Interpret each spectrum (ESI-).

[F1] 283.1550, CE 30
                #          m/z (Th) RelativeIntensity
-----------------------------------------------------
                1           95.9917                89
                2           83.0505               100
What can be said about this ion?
The ion is C15H23O5-. A better scan would help confirm this. The spectrum may be mixed. RT = 14.3 min.
Peak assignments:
  83.0505 = C5H7O-

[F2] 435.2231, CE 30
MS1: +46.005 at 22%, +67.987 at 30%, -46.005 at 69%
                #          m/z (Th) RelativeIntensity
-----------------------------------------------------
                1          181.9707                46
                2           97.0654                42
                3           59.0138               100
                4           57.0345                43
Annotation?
Best ion formula, uncertain: C20H35O10-. A better scan would help confirm this. RT = 14.3 min.
Peak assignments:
  97.0654 = C6H9O-
  59.0138 = C2H3O2-
  57.0345 = C3H5O-

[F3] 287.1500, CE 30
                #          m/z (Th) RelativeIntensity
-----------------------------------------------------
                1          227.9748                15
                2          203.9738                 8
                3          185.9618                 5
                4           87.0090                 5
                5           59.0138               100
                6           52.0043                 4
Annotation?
Best ion formula, uncertain: C14H23O6-. The spectrum may be mixed. RT = 14.3 min.
Peak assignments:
  87.0090 = C3H3O3-
  59.0138 = C2H3O2-

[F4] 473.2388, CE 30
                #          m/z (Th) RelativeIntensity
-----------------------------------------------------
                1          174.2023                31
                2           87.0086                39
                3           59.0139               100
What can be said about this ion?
Best ion formula, uncertain: C23H37O10-. A better scan would help confirm this. The spectrum may be mixed. RT = 14.3 min.
Peak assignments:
  87.0086 = C3H3O3-
  59.0139 = C2H3O2-

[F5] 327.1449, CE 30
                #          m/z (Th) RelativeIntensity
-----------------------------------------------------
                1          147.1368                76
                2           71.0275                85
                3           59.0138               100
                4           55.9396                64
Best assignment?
Best ion formula, uncertain: C16H23O7-. A better scan would help confirm this. The spectrum may be mixed. RT = 14.3 min

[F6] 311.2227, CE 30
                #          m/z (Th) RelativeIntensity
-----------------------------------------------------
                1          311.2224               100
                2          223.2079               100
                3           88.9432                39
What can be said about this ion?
Best ion formula, uncertain: C18H31O4-. A better scan would help confirm this. The spectrum may be mixed. RT = 14.3 min

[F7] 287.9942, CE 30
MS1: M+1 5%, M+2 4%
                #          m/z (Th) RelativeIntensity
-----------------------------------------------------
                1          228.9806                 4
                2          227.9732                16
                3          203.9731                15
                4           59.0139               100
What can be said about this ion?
Neutral losses: C2H4O2 to 227.9732. Tentative formulas, best first: C8H8N3O5P2- (100% of fragment height); C6H11NO8PS- (91% of fragment height). Top candidate: [M-H]- of C8H9N3O5P2. Assuming C8H8N3O5P2-: assigned ions: 227.9732 C6H4N3O3P2-, 203.9731 C4H4N3O3P2-, 59.0139 C2H3O2-. RT = 14.3 min

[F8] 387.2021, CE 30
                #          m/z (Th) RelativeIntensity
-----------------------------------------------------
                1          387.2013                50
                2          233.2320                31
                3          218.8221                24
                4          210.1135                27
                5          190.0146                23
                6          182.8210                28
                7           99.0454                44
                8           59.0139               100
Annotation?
The ion is C19H31O8-. A better scan would help confirm this. The spectrum may be mixed. RT = 14.3 min.
Peak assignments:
  387.2013 = C19H31O8- precursor
  99.0454 = C5H7O2-
  59.0139 = C2H3O2-

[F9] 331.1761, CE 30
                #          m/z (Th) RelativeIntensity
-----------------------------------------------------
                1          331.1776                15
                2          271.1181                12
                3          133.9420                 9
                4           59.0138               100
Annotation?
Best ion formula, uncertain: C16H27O7-. The spectrum may be mixed. RT = 14.3 min.
Peak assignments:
  331.1776 = C16H27O7- precursor
  271.1181 = C13H19O6- (C3H8O lost)
  59.0138 = C2H3O2-

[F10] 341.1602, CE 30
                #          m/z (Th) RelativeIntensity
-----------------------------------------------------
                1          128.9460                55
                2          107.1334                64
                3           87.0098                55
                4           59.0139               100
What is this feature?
Best ion formula, uncertain: C17H25O7-. The spectrum may be mixed. RT = 14.3 min

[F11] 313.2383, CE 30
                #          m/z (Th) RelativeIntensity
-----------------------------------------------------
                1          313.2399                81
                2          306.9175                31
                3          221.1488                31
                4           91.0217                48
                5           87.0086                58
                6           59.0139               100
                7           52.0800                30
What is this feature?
Best ion formula, uncertain: C18H33O4-. A better scan would help confirm this. The spectrum may be mixed. RT = 14.3 min.
Peak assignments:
  313.2399 = C18H33O4- precursor
  87.0086 = C3H3O3-
  59.0139 = C2H3O2-

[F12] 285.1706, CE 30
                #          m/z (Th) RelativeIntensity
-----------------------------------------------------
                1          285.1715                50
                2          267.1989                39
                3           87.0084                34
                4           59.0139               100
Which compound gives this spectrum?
Best ion formula, uncertain: C15H25O5-. The spectrum may be mixed. RT = 14.4 min.
Peak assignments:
  285.1715 = C15H25O5- precursor
  87.0084 = C3H3O3- (C12H22O2 lost)
  59.0139 = C2H3O2-

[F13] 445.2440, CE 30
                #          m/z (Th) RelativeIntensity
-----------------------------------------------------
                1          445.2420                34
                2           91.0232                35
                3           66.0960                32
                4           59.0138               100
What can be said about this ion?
The ion is C22H37O9-. A better scan would help confirm this. The spectrum may be mixed. RT = 14.4 min.
Peak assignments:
  445.2420 = C22H37O9- precursor
  59.0138 = C2H3O2-

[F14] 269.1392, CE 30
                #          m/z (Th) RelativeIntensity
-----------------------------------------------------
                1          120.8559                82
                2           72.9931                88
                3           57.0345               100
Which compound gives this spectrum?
Best ion formula, uncertain: C14H21O5-. The spectrum may be mixed. RT = 14.4 min.
Peak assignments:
  72.9931 = C2HO3- (C12H20O2 lost)
  57.0345 = C3H5O-

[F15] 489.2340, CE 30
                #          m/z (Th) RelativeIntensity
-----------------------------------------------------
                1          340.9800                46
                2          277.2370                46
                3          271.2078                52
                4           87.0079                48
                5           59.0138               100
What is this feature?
Best ion formula, uncertain: C23H37O11-. A better scan would help confirm this. The spectrum may be mixed. RT = 14.4 min.
Peak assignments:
  87.0079 = C3H3O3-
  59.0138 = C2H3O2-

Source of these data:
Organism: Caenorhabditis elegans
Mass spectrometer: Thermo Orbitrap ID-X Tribrid
Study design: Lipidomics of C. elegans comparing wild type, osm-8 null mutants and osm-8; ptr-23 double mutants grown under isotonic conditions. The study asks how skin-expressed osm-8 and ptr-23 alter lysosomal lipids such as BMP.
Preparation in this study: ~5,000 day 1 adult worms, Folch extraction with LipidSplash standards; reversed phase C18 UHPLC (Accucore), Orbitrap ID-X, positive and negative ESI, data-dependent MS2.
Run details: medium: NGM plates with OP50, 51 mM NaCl; method: negative mode lipidomics, C18; time: day 1 adult; genotype: wild type; material: whole worms (day 1 adults)
Project: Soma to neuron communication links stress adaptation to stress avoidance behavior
